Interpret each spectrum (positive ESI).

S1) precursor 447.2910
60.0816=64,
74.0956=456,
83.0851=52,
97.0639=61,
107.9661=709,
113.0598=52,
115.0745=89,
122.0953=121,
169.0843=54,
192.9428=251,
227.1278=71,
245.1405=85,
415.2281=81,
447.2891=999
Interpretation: Fragments with one fitting formula: 83.0851 C6H11+, 74.0956 C4H12N+, 60.0816 C3H10N+. RT 805 s.

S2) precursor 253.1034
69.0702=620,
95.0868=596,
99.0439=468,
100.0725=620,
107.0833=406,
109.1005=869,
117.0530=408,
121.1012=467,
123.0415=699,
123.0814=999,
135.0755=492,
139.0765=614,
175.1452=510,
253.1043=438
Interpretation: Fragments with one fitting formula: 139.0765 C8H11O2+, 123.0814 C8H11O+, 121.1012 C9H13+, 69.0702 C5H9+. RT 799 s.

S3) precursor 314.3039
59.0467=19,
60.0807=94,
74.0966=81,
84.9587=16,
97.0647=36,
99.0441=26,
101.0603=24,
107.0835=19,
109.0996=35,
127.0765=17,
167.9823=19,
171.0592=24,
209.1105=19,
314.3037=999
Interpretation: Ion formula probably C19H40NO2+. RT 806 s.

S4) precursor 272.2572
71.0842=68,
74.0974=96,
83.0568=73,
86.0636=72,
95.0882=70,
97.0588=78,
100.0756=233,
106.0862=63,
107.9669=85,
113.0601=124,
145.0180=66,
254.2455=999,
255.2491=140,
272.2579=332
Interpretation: Ion C16H34NO2+, likely [M+H]+ of C16H33NO2; structure open. Confidence 0.77. RT 799 s.
Annotated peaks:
  272.2579: C16H34NO2+ (precursor)
  254.2455: C16H32NO+ (H2O lost)
  113.0601: C6H9O2+ (C10H25N lost)
  106.0862: C4H12NO2+ (C12H22 lost)
  100.0756: C5H10NO+ (C11H24O lost)
  74.0974: C4H12N+ (C12H22O2 lost)
  71.0842: C5H11+

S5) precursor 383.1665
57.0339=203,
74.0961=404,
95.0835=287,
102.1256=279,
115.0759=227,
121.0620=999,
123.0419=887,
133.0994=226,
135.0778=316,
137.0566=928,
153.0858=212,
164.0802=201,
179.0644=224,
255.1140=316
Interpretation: Fragments with one fitting formula: 115.0759 C6H11O2+, 74.0961 C4H12N+, 57.0339 C3H5O+. RT 806 s.

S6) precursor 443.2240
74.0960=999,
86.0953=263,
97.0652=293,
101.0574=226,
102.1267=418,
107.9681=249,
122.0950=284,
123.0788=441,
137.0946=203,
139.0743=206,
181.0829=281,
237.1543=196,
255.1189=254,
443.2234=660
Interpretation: Fragments with one fitting formula: 102.1267 C6H16N+, 86.0953 C5H12N+, 74.0960 C4H12N+. Possible markers: 86.0953 (leucine or isoleucine immonium). RT 785 s.

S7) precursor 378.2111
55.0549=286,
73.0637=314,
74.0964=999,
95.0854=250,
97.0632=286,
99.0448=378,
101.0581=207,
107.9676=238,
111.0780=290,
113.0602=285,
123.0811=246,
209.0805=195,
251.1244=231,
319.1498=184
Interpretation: Ion formula probably C17H32NO8+. This spectrum alone may not be enough to confirm it. Confidence 0.62. RT 765 s.
Annotated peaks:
  123.0811: C8H11O+
  113.0602: C6H9O2+
  99.0448: C5H7O2+
  95.0854: C7H11+
  73.0637: C4H9O+
  55.0549: C4H7+

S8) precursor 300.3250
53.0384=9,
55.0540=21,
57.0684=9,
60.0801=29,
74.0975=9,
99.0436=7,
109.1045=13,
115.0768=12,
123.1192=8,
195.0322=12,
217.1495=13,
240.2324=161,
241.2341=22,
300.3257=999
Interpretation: Fragments with one fitting formula: 74.0975 C4H12N+, 60.0801 C3H10N+, 55.0540 C4H7+, 53.0384 C4H5+. RT 815 s.

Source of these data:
Source given for the study: Homo sapiens
Mass spectrometer: 6545 Q-TOF LC/MS
Title: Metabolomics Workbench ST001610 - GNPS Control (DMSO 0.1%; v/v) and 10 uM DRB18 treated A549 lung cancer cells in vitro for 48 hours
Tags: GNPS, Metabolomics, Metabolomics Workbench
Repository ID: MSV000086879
